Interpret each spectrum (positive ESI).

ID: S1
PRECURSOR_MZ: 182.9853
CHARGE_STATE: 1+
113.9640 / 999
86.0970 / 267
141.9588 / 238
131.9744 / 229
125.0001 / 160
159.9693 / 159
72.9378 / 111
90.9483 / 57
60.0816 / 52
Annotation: Reads as inorganic or metal-containing ion. Observed at 0.4 min.

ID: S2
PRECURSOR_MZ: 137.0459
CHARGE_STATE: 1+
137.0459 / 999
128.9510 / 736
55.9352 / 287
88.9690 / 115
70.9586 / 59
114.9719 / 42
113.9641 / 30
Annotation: Ion formula C5H5N4O+; adduct and structure open. A better scan would help confirm this. Much of the strong signal is not assigned to this ion. Observed at 0.4 min.

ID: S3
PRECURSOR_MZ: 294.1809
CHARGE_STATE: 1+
120.0811 / 999 C8H10N+
147.0766 / 716 C5H11N2O3+
130.0501 / 455 C5H8NO3+
84.0814 / 433 C5H10N+
253.8802 / 156
129.1026 / 150 C6H13N2O+
276.1450 / 128
84.0452 / 113 C4H6NO+
271.8474 / 104
192.1237 / 92
85.0404 / 89 C3H5N2O+
121.0845 / 86
277.1187 / 84
208.8837 / 82
294.1823 / 80 C15H24N3O3+ precursor
226.8939 / 79
230.1394 / 73
86.0972 / 70 C5H12N+
147.1129 / 68 C6H15N2O2+
165.1029 / 68 C9H13N2O+
270.8401 / 67
258.1344 / 67
Annotation: Likely formula C15H23N3O3 ([M+H]+, ion C15H24N3O3+). Observed at 0.5 min.
Ranked candidates for C15H23N3O3 [M+H]+: phenylalanyllysine, NCCCCC(NC(=O)C(N)Cc1ccccc1)C(=O)O, p=39% | Lysylphenylalanine, NCCCCC(N)C(=O)NC(Cc1ccccc1)C(=O)O, p=25% | NC(CCCCNC(=O)C(N)Cc1ccccc1)C(=O)O, p=3% | none of these, p=33%

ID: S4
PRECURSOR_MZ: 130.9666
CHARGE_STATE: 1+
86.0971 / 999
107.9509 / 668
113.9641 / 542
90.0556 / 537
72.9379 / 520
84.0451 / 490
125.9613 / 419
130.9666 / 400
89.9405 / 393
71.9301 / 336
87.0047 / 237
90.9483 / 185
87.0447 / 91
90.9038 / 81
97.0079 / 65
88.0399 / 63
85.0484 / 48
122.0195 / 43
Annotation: Reads as iron adduct ion (FeC2H5NO2+). Observed at 0.5 min.

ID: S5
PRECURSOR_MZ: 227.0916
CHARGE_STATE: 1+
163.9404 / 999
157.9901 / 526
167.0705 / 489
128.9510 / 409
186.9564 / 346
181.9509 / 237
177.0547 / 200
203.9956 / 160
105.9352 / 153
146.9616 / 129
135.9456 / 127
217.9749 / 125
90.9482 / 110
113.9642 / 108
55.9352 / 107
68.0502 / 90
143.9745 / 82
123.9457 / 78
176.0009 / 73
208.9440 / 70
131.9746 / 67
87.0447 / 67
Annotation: Likely formula C11H14O5 ([M+H]+, ion C11H15O5+). Much of the strong signal is not assigned to this ion. Observed at 0.5 min.

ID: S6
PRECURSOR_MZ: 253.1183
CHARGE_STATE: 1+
120.0811 / 999 C8H10N+
213.9230 / 409
168.0106 / 271
182.0815 / 190 C9H12NO3+ (loss of C3H5NO)
188.0231 / 152
87.0447 / 147 C4H7O2+
165.0549 / 147 C9H9O3+ (loss of C3H8N2O)
170.0127 / 130
136.0761 / 93 C8H10NO+
121.0843 / 92
90.9771 / 91
113.9640 / 87
212.0001 / 76
114.0666 / 68
91.8878 / 64
142.9789 / 64
116.9637 / 63
253.1169 / 62 C12H17N2O4+ precursor
231.9338 / 58
207.1133 / 57 C11H15N2O2+ (loss of CH2O2)
229.9272 / 57
211.9402 / 57
Annotation: Likely formula C12H16N2O4 ([M+H]+, ion C12H17N2O4+). Observed at 0.5 min.
Ranked candidates for C12H16N2O4 [M+H]+: H-Phe-Ser-OH, NC(Cc1ccccc1)C(=O)NC(CO)C(=O)O, p=10% | none of these, p=90%

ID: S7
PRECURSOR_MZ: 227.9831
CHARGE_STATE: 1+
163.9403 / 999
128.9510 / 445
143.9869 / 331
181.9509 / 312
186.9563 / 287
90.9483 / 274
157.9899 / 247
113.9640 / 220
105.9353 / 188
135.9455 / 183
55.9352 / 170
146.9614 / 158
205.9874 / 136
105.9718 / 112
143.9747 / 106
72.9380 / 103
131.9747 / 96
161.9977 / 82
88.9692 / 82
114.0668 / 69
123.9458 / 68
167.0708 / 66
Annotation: Reads as inorganic or metal-containing ion. Observed at 0.5 min.

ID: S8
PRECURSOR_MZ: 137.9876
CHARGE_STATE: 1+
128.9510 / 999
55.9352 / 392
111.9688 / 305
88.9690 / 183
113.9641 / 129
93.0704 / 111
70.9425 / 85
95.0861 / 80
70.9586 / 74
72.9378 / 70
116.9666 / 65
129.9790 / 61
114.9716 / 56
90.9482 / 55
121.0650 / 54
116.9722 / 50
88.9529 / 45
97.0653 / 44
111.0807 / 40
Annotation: Reads as inorganic or metal-containing ion. Observed at 0.5 min.

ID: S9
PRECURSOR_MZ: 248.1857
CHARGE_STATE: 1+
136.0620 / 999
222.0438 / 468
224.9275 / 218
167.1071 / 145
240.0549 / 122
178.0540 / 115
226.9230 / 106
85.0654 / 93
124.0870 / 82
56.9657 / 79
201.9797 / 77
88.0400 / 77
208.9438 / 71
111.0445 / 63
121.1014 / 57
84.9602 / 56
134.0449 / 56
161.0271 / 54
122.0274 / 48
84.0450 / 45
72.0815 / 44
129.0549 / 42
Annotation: Ion formula probably C12H26NO4+. A better scan would help confirm this. Much of the strong signal is not assigned to this ion. Observed at 0.5 min.

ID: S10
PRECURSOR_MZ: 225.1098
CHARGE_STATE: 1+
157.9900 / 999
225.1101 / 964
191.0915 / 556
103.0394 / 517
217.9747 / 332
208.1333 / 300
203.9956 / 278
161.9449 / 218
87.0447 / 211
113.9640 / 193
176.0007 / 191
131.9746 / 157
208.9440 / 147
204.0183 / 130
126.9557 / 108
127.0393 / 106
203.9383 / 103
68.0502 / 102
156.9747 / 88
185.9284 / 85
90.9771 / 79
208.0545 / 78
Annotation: Ion formula C10H18NaO4+; adduct and structure open. This ion alone may not settle the call. Much of the strong signal is not assigned to this ion. Observed at 0.5 min.

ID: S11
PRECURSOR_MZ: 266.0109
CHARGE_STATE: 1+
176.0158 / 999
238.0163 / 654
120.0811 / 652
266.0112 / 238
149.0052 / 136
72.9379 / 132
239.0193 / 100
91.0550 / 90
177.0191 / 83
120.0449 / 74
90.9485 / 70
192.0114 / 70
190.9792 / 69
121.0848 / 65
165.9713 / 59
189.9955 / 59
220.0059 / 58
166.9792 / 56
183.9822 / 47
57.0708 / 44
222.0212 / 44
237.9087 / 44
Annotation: Reads as iron adduct ion (FeC10H12NO4+). Observed at 0.5 min.

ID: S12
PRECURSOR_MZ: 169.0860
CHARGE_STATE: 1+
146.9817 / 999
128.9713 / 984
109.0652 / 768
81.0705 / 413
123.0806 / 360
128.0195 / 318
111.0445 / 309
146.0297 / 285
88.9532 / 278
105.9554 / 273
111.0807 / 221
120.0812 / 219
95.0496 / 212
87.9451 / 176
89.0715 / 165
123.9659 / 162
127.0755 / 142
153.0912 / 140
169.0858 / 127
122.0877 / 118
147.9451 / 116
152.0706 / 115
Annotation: Neutral losses: C2H2O to 127.0755, CH2O2 to 123.0806, C2H4O2 to 109.0652. By mass alone: 127.0755 C7H11O2+, 123.0806 C8H11O+, 120.0812 C8H10N+, 111.0807 C7H11O+, 111.0445 C6H7O2+, 109.0652 C7H9O+, 95.0496 C6H7O+, 89.0715 C3H9N2O+, 81.0705 C6H9+. Often a marker: 120.0812 (phenylalanine immonium); isomers are possible. No confident formula. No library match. Observed at 0.5 min.

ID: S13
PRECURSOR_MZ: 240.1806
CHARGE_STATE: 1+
195.1229 / 999 C8H19O5+ (loss of C2H7N)
89.0603 / 569 C4H9O2+
133.0861 / 337
196.1264 / 121
177.1121 / 83 C8H17O4+ (loss of C2H9NO)
151.0964 / 77 C6H15O4+ from *OCCOCCOCCO
177.9560 / 76
193.9304 / 61
107.0707 / 53 C4H11O3+ from *OCCOCCO
Annotation: Likely 3,6,9,12-Tetraoxatetradecan-1-ol, CCOCCOCCOCCOCCO (C10H22O5, [M+NH4]+). Class: Organooxygen compounds. Observed at 0.6 min.
Ranked candidates for C10H22O5 [M+NH4]+: 3,6,9,12-Tetraoxatetradecan-1-ol, CCOCCOCCOCCOCCO, p=72% | none of these, p=28%

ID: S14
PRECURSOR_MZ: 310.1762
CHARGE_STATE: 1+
213.1236 / 999 C10H17N2O3+ (loss of C5H7NO)
70.0659 / 853 C4H8N+
310.1763 / 390 C15H24N3O4+ precursor
98.0606 / 244 C5H8NO+
126.0552 / 243 C6H8NO2+
116.0709 / 214 C5H10NO2+
131.0705 / 175 C6H11O3+
214.1267 / 154
165.0547 / 108 C9H9O3+
195.1129 / 102 C10H15N2O2+
113.0601 / 94 C6H9O2+
136.0758 / 94 C8H10NO+
274.0918 / 70
121.0288 / 56 C7H5O2+
180.0404 / 50 C7H6N3O3+
71.0692 / 47
85.0290 / 46 C4H5O2+
167.1177 / 45 C9H15N2O+
Annotation: [M+H]+ of C15H23N3O4; probably Pro-Pro-Pro, O=C(O)C1CCCN1C(=O)C1CCCN1C(=O)C1CCCN1 or a near isomer. Observed at 0.6 min.
Ranked candidates for C15H23N3O4 [M+H]+: Pro-Pro-Pro, O=C(O)C1CCCN1C(=O)C1CCCN1C(=O)C1CCCN1, p=72% | none of these, p=28%

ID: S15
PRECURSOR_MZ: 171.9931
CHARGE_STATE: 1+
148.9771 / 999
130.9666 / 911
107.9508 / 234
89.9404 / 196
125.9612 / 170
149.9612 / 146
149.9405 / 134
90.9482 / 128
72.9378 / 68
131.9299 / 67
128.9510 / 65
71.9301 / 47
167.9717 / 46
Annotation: Reads as inorganic or metal-containing ion. Observed at 0.6 min.

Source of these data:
Sample origin: Homo sapiens
Acquired on: Q Exactive
Study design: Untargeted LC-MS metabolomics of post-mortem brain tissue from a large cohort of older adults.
Material: brain tissue
Study: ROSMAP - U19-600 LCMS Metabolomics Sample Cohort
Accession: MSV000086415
